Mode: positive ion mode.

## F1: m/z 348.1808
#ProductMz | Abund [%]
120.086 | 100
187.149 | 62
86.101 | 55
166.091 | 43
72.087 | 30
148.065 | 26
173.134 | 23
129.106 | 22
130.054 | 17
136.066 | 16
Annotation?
No confident formula. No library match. It comes off at 0.8 min.

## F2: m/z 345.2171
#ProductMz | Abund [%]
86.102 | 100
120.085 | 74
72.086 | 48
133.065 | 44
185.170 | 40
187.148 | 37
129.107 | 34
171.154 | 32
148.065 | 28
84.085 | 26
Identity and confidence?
No confident formula. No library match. It comes off at 0.8 min.

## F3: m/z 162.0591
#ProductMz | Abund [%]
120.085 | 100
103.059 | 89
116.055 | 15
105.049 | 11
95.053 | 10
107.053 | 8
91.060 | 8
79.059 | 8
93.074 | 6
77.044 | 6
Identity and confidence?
Best ion formula, uncertain: C6H12NO2S+. This scan alone may not settle the call. It comes off at 0.8 min.

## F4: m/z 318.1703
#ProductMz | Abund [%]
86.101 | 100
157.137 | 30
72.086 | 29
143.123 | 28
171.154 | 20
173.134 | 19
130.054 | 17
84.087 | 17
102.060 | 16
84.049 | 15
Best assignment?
Ion formula C13H24N3O6+; adduct and structure open. This scan alone may not settle the call. Much of the strong signal is not assigned to this ion. It comes off at 0.9 min.

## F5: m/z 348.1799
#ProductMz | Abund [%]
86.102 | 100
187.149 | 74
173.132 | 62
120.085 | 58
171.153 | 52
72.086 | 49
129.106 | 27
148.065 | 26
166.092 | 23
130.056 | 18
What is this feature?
Best ion formula, uncertain: C14H26N3O7+. This scan alone may not settle the call. Much of the strong signal is not assigned to this ion. It comes off at 0.9 min.

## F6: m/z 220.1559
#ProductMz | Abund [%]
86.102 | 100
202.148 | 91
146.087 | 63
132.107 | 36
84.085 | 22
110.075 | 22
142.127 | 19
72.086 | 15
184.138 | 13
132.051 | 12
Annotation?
Ion formula C10H22NO4+; adduct and structure open. Much of the strong signal is not assigned to this ion. It comes off at 0.9 min.

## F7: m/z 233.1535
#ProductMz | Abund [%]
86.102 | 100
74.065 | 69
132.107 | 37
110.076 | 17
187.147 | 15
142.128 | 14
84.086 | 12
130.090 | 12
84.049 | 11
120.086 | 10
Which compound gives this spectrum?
Losses from the precursor: CH2O2 to 187.147. No confident formula. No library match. It comes off at 0.9 min.

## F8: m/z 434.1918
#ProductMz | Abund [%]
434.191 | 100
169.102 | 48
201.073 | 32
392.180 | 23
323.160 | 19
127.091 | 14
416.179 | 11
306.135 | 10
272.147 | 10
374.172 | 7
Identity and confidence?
Likely formula C17H31N5O4S2 ([M+H]+, ion C17H32N5O4S2+). This scan alone may not settle the call. It comes off at 0.9 min.
Peaks:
- m/z 169.102 C13H13+
- m/z 201.073 C13H13S+
- m/z 306.135 C12H24N3O2S2+
- m/z 323.160 C12H27N4O2S2+
- m/z 374.172 C15H28N5O2S2+ (C2H4O2 lost)
- m/z 392.180 C15H30N5O3S2+ (C2H2O lost)
- m/z 416.179 C17H30N5O3S2+ (H2O lost)
- m/z 434.191 C17H32N5O4S2+ precursor

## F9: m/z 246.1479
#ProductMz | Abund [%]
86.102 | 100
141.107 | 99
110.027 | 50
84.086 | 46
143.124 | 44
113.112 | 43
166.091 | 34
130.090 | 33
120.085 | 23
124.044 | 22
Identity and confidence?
No confident formula. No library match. It comes off at 0.9 min.

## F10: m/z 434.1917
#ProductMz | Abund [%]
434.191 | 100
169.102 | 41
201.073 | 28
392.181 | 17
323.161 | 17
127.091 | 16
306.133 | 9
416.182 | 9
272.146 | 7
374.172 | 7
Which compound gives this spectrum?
Likely formula C17H31N5O4S2 ([M+H]+, ion C17H32N5O4S2+). This scan alone may not settle the call. It comes off at 1.0 min.
Peaks:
- m/z 169.102 C13H13+
- m/z 201.073 C13H13S+
- m/z 306.133 C12H24N3O2S2+
- m/z 323.161 C12H27N4O2S2+
- m/z 374.172 C15H28N5O2S2+ (C2H4O2 lost)
- m/z 392.181 C15H30N5O3S2+ (C2H2O lost)
- m/z 416.182 C17H30N5O3S2+ (H2O lost)
- m/z 434.191 C17H32N5O4S2+ precursor

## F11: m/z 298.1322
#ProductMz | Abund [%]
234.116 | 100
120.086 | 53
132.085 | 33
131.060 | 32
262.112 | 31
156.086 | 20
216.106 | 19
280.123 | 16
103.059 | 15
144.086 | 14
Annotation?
Best ion formula, uncertain: C14H20NO6+. This scan alone may not settle the call. It comes off at 1.0 min.

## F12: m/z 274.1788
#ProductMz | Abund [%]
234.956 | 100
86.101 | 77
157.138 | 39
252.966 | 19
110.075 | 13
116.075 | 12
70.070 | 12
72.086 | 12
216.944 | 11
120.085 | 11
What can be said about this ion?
No confident formula. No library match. It comes off at 1.1 min.

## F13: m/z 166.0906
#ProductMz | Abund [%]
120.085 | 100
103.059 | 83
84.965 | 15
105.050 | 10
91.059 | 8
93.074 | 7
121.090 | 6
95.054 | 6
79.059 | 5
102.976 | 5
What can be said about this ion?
Losses from the precursor: CH2O2 to 120.085. Tentative formulas, best first: C6H16NO2S+ (score 0.68, explains 56%). The first would be C6H15NO2S as [M+H]+. Under C6H16NO2S+: assigned ions: 120.085 C5H14NS+, 103.059 C5H11S+, 91.059 C4H11S+. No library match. It comes off at 1.2 min.

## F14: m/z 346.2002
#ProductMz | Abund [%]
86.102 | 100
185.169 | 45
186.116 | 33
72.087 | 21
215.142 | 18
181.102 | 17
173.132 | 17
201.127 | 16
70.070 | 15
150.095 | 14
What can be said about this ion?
Best ion formula, uncertain: C15H28N3O6+. This scan alone may not settle the call. Much of the strong signal is not assigned to this ion. It comes off at 1.2 min.

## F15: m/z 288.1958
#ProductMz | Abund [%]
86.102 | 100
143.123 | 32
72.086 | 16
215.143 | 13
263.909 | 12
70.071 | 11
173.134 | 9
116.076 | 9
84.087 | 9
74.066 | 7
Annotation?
Best ion formula, uncertain: C13H26N3O4+. This scan alone may not settle the call. Much of the strong signal is not assigned to this ion. It comes off at 1.3 min.

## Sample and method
Species: Mus musculus
Mass spectrometer: impact
Sample: method: LC-MS C18 positive ESI, maXis Impact; material: feces; treatment: Trypanosoma cruzi infection (CL+Luc); time: day 17 post-infection; extract: 50% methanol; health: Chagas disease (infected); infection phase: post; latitude and longitude as deposited: 32.84 N, 117.26 W
